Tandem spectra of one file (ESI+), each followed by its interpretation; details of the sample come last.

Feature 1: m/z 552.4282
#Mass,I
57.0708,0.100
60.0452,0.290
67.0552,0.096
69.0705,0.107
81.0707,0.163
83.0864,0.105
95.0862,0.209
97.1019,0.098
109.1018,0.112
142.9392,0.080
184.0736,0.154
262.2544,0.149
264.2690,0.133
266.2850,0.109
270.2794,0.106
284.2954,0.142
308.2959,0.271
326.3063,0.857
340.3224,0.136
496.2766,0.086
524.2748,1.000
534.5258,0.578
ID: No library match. No confident formula. Small ions: 109.1018 C8H13+, 97.1019 C7H13+, 95.0862 C7H11+, 83.0864 C6H11+, 81.0707 C6H9+, 69.0705 C5H9+. Retention 13.5 min.

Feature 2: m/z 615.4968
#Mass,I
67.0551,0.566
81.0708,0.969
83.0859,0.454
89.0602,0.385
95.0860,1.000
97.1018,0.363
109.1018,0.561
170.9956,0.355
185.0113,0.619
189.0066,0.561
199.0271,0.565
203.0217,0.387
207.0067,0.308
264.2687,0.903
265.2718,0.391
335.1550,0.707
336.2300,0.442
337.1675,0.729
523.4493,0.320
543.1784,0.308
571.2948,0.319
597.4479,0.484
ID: Best ion formula, uncertain: C39H67O5+. Retention 13.5 min.

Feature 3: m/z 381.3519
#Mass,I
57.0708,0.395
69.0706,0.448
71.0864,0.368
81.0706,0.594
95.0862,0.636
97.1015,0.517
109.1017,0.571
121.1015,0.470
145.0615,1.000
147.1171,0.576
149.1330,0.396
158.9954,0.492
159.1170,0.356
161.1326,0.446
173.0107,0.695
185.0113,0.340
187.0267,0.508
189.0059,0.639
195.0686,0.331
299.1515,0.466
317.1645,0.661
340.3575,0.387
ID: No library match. No confident formula. Small ions: 149.1330 C11H17+, 147.1171 C11H15+, 145.0615 C5H9N2O3+, 121.1015 C9H13+, 109.1017 C8H13+, 97.1015 C7H13+, 95.0862 C7H11+, 81.0706 C6H9+, 71.0864 C5H11+, 69.0706 C5H9+. Retention 13.5 min.

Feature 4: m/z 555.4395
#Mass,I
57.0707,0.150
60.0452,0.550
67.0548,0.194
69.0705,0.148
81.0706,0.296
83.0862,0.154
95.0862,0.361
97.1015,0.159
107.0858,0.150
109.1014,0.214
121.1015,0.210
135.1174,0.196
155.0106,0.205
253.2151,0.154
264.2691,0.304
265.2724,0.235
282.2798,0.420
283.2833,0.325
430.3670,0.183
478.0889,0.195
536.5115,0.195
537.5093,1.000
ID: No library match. No confident formula. Small ions: 135.1174 C10H15+, 121.1015 C9H13+, 109.1014 C8H13+, 107.0858 C8H11+, 97.1015 C7H13+, 95.0862 C7H11+, 83.0862 C6H11+, 81.0706 C6H9+, 69.0705 C5H9+, 67.0548 C5H7+. Retention 13.5 min.

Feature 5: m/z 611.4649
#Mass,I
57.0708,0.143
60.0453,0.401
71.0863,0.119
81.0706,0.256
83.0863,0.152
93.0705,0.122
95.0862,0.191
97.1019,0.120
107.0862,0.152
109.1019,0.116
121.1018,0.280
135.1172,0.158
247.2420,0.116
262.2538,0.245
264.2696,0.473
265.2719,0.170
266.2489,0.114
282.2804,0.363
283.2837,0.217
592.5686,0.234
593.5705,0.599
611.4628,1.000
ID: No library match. No confident formula. Small ions: 135.1172 C10H15+, 121.1018 C9H13+, 109.1019 C8H13+, 107.0862 C8H11+, 97.1019 C7H13+, 95.0862 C7H11+, 93.0705 C7H9+, 83.0863 C6H11+, 81.0706 C6H9+, 71.0863 C5H11+. Retention 13.5 min.

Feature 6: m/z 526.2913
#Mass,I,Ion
57.0707,0.096,C4H9+
60.0453,0.121,C2H6NO+
69.0705,0.049,C5H9+
71.0863,0.073,C5H11+
81.0706,0.087,C6H9+
83.0862,0.067,C6H11+
85.1016,0.054,C6H13+
88.0400,0.386,C3H6NO2+
89.0602,0.049,
95.0862,0.105,C7H11+
97.1020,0.059,C7H13+
104.1077,0.151,C5H14NO+
106.0505,0.178,C3H8NO3+
109.1019,0.061,C8H13+
142.0267,0.059,C2H9NO4P+
155.0109,0.246,C3H8O5P+
173.0214,0.085,C3H10O6P+
184.0740,0.237,C5H15NO4P+
185.0775,0.055,
341.3057,1.000,C21H41O3+
354.3022,0.093,C21H40NO3+
507.5008,0.084,
ID: Best ion formula, uncertain: C27H45NO7P+. This spectrum alone may not be enough to confirm it. Retention 13.4 min.

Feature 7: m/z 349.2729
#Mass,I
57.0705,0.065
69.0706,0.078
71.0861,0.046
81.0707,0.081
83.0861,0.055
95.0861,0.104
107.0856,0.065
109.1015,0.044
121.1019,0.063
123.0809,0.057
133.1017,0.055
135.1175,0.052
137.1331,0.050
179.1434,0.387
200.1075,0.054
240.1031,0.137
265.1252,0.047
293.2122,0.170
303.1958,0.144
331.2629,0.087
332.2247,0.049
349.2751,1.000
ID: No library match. No confident formula. Mass differences fit H2O to 331.2629, C4H8 to 293.2122. Small ions: 137.1331 C10H17+, 135.1175 C10H15+, 133.1017 C10H13+, 123.0809 C8H11O+, 121.1019 C9H13+, 109.1015 C8H13+, 107.0856 C8H11+, 95.0861 C7H11+, 83.0861 C6H11+, 81.0707 C6H9+, 71.0861 C5H11+, 69.0706 C5H9+, 57.0705 C4H9+. Retention 13.4 min.

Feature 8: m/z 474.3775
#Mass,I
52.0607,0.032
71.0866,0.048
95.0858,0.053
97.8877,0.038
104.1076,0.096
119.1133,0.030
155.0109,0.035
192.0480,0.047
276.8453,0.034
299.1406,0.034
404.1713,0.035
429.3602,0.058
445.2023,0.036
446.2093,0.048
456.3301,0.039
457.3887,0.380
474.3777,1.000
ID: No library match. No confident formula. Small ions: 104.1076 C5H14NO+, 95.0858 C7H11+. Often a marker: 104.1076 (choline); isomers are possible. Retention 13.5 min.

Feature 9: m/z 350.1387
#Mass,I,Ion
57.0705,0.100,C4H9+
67.0550,0.066,C5H7+
69.0702,0.060,C5H9+
71.0864,0.060,C5H11+
81.0704,0.133,C6H9+
95.0859,0.087,C7H11+
97.1017,0.074,C7H13+
107.0857,0.061,C8H11+
109.1019,0.056,C8H13+
163.0752,0.099,C10H11O2+
179.1434,0.201,
188.1068,0.120,C12H14NO+
200.1068,0.128,
240.1028,1.000,C15H14NO2+
293.2101,0.086,
304.1374,0.061,
306.1352,0.076,
320.2948,0.088,
331.2666,0.059,
332.2226,0.151,
332.2968,0.121,
350.1345,0.257,
ID: Best ion formula, uncertain: C21H20NO4+. Retention 13.4 min.

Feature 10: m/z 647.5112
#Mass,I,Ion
67.0550,0.071,C5H7+
69.0707,0.086,C5H9+
81.0705,0.144,C6H9+
95.0859,0.128,C7H11+
98.9847,0.073,H4O4P+
109.1014,0.074,C8H13+
115.9645,0.068,
121.1016,0.081,C9H13+
207.0064,0.086,C6H8O6P+
213.9320,0.081,
220.7706,0.101,
252.2691,0.126,C17H34N+
253.2723,0.088,
262.2531,0.273,C18H32N+
263.2579,0.170,
264.2690,0.677,C18H34N+
265.2722,0.268,
280.2632,0.098,
282.2801,0.128,C18H36NO+
306.1313,0.073,
488.4854,0.070,C33H62NO+
506.4939,1.000,C33H64NO2+
ID: C35H72N2O6P+; most likely C35H71N2O6P as [M+H]+. No structure assigned. Retention 13.4 min.

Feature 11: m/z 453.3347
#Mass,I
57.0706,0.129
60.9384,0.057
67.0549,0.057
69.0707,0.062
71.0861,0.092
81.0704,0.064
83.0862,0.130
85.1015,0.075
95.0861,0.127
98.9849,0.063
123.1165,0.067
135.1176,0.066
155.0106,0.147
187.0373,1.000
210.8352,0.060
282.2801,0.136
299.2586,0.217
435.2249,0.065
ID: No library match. Tentative formulas, best first: C23H50O6P+, score 0.13. Small ions: 135.1176 C10H15+, 95.0861 C7H11+, 85.1015 C6H13+, 83.0862 C6H11+, 81.0704 C6H9+, 71.0861 C5H11+, 69.0707 C5H9+, 67.0549 C5H7+, 57.0706 C4H9+. Retention 13.5 min.

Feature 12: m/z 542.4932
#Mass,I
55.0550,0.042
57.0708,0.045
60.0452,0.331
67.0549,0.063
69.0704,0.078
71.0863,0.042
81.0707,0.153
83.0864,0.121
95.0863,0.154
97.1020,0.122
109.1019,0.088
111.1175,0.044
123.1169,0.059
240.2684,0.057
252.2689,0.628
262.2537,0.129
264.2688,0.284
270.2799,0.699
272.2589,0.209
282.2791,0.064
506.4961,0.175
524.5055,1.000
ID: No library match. No confident formula. Small ions: 123.1169 C9H15+, 109.1019 C8H13+, 97.1020 C7H13+, 95.0863 C7H11+, 83.0864 C6H11+, 81.0707 C6H9+, 69.0704 C5H9+, 67.0549 C5H7+, 60.0452 C2H6NO+. Retention 13.5 min.

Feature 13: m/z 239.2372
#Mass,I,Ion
57.0708,1.000,C4H9+
60.0187,0.106,
67.0550,0.172,C5H7+
69.0705,0.286,C5H9+
71.0863,0.408,C5H11+
81.0705,0.322,C6H9+
83.0864,0.366,C6H11+
85.1019,0.216,C6H13+
89.0604,0.979,
95.0862,0.452,C7H11+
97.1015,0.267,C7H13+
109.1018,0.195,C8H13+
114.0917,0.130,
117.9597,0.199,
126.0554,0.511,
133.0867,0.217,
140.0347,0.111,
193.0538,0.103,
195.1134,0.282,
197.1336,0.112,
215.9371,0.193,
225.0572,0.127,
ID: Best ion formula, uncertain: C16H31O+. Retention 13.5 min.

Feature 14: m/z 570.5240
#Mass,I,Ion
60.0452,0.239,C2H6NO+
67.0549,0.040,C5H7+
81.0704,0.075,C6H9+
83.0862,0.052,C6H11+
89.0602,0.066,
95.0862,0.086,C7H11+
97.1016,0.041,C7H13+
109.1015,0.068,C8H13+
119.0858,0.037,
184.0736,0.088,
252.2690,0.113,C17H34N+
262.2518,0.092,
264.2692,1.000,C18H34N+
266.2848,0.116,C18H36N+
268.2639,0.051,C17H34NO+
280.2642,0.070,C18H34NO+
282.2806,0.157,C18H36NO+
284.2958,0.182,C18H38NO+
326.3070,0.038,
534.5251,0.100,
538.2488,0.063,
552.5371,0.239,
ID: Likely the lipid Cer 38:4;O2 (C38H69NO3, [M+H-H2O]+). Retention 13.5 min.

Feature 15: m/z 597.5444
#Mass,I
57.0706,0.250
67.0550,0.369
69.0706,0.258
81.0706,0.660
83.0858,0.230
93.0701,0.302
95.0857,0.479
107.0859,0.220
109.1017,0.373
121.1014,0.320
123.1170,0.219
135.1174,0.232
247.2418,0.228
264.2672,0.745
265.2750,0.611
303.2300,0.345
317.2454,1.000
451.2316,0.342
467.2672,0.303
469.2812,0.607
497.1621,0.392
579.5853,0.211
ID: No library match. No confident formula. Small ions: 135.1174 C10H15+, 123.1170 C9H15+, 121.1014 C9H13+, 109.1017 C8H13+, 107.0859 C8H11+, 95.0857 C7H11+, 93.0701 C7H9+, 83.0858 C6H11+, 81.0706 C6H9+, 69.0706 C5H9+, 67.0550 C5H7+, 57.0706 C4H9+. Retention 13.4 min.

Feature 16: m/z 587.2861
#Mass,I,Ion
67.0551,0.193,C5H7+
69.0707,0.265,C5H9+
71.0864,0.185,C5H11+
81.0706,0.281,C6H9+
83.0863,0.220,C6H11+
89.0608,0.139,
93.0708,0.172,C7H9+
95.0860,0.418,C7H11+
97.1020,0.153,C7H13+
107.0861,0.145,C8H11+
109.1019,0.316,C8H13+
119.0856,0.185,C9H11+
121.1015,0.276,C9H13+
123.1170,0.155,C9H15+
133.1019,0.146,C10H13+
161.1334,0.144,C12H17+
175.1489,0.130,C13H19+
264.2688,0.165,
299.1404,0.873,C17H19N2O3+
301.1559,1.000,C17H21N2O3+
305.2469,0.227,C18H31N3O+•
568.5533,0.194,
ID: Best ion formula, uncertain: C33H39N4O6+. This spectrum alone may not be enough to confirm it. Retention 13.5 min.
Candidates for C33H38N4O6 [M+H]+, with the chance of each: C=CC1=C(C)C(Cc2[nH]c(C=c3[nH]c(=CC4=NC(=O)C(C)C4=CC)c(C)c3CCC(=O)O)c(CCC(=O)O)c2C)NC1=O (0.25) | other (0.75)

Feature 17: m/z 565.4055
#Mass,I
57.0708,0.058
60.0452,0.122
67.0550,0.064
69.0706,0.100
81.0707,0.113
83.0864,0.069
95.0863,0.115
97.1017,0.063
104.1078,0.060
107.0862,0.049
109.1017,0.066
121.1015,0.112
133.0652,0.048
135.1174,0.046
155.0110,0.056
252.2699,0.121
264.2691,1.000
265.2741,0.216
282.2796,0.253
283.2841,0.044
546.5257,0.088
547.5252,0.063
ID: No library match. Tentative formulas, best first: C28H57N2O9+, score 0.26. Small ions: 121.1015 C9H13+, 109.1017 C8H13+, 104.1078 C5H14NO+, 97.1017 C7H13+, 95.0863 C7H11+, 83.0864 C6H11+, 81.0707 C6H9+, 69.0706 C5H9+, 67.0550 C5H7+, 60.0452 C2H6NO+. Retention 13.5 min.

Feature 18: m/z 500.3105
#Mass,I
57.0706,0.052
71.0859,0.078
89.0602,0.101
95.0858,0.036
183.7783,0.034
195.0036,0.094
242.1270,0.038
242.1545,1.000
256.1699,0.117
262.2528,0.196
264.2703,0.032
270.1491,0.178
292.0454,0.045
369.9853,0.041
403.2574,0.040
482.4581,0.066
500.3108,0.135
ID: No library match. No confident formula. Small ions: 89.0602 C4H9O2+, 71.0859 C5H11+, 57.0706 C4H9+. Retention 13.4 min.

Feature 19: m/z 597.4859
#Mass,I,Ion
57.0707,0.075,C4H9+
60.0451,0.075,
67.0549,0.128,C5H7+
81.0707,0.183,C6H9+
93.0703,0.096,C7H9+
95.0862,0.217,C7H11+
105.0704,0.064,C8H9+
107.0856,0.071,C8H11+
109.1017,0.120,C8H13+
121.1016,0.066,C9H13+
135.1169,0.078,C10H15+
149.1331,0.068,C11H17+
264.2687,0.364,
265.2750,0.171,
282.2797,0.125,
303.2289,0.143,
317.2460,0.385,C19H34NaO2+
318.2167,0.069,
469.2792,0.144,
497.1607,0.115,
579.5910,0.072,
597.4879,1.000,C37H66NaO4+ precursor
ID: C37H66NaO4+; most likely C37H66O4 as [M+Na]+. No structure assigned. A better scan would help confirm this. Retention 13.5 min.
Candidates for C37H66O4 [M+Na]+, with the chance of each: CCC=CCC=CCC=CCCCCCCCC(=O)OC(CCCCCCCCCC)CCCCCCCC(=O)O (0.12) | 8-[(Z)-nonadec-9-enoyl]oxyoctadeca-9,12-dienoic acid, CCCCCC=CCC=CC(CCCCCCC(=O)O)OC(=O)CCCCCCCC=CCCCCCCCCC (0.05) | other (0.83)

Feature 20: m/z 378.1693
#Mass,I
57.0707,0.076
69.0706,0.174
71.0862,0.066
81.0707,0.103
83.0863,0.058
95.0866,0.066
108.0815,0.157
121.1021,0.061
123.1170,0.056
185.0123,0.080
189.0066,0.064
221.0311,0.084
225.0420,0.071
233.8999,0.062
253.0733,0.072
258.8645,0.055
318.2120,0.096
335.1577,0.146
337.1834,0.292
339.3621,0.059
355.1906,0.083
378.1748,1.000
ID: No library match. No confident formula. Small ions: 123.1170 C9H15+, 121.1021 C9H13+, 108.0815 C7H10N+, 83.0863 C6H11+, 81.0707 C6H9+, 71.0862 C5H11+, 69.0706 C5H9+. Retention 13.5 min.

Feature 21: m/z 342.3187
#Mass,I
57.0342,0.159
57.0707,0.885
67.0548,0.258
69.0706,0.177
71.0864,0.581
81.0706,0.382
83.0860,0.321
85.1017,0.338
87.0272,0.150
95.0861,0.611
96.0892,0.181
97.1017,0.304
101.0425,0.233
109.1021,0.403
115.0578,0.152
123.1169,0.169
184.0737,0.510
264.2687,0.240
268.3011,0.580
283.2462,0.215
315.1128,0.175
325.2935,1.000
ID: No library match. No confident formula. Mass differences fit NH3 to 325.2935, C3H9N to 283.2462. Small ions: 123.1169 C9H15+, 109.1021 C8H13+, 97.1017 C7H13+, 95.0861 C7H11+, 85.1017 C6H13+, 83.0860 C6H11+, 81.0706 C6H9+, 69.0706 C5H9+, 67.0548 C5H7+, 57.0342 C3H5O+. Retention 13.5 min.

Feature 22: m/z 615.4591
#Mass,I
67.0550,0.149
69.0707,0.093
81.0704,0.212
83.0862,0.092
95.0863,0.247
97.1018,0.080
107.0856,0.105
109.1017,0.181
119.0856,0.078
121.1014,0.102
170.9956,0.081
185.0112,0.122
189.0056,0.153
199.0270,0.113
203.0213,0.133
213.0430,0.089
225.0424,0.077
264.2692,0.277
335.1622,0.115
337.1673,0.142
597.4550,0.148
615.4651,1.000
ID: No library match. No confident formula. Small ions: 121.1014 C9H13+, 119.0856 C9H11+, 109.1017 C8H13+, 107.0856 C8H11+, 97.1018 C7H13+, 95.0863 C7H11+, 83.0862 C6H11+, 81.0704 C6H9+, 69.0707 C5H9+, 67.0550 C5H7+. Retention 13.5 min.

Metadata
Source given for the study: cereal vinegar sediment (food)
MS platform: Q Exactive HF-X
Preparation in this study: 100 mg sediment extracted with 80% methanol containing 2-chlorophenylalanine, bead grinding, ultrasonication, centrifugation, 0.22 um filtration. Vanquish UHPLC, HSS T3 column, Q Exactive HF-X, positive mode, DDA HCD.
Sample: extract: 80% methanol; method: positive mode, HSS T3, Q Exactive HF-X; material: cereal vinegar sediment
Study: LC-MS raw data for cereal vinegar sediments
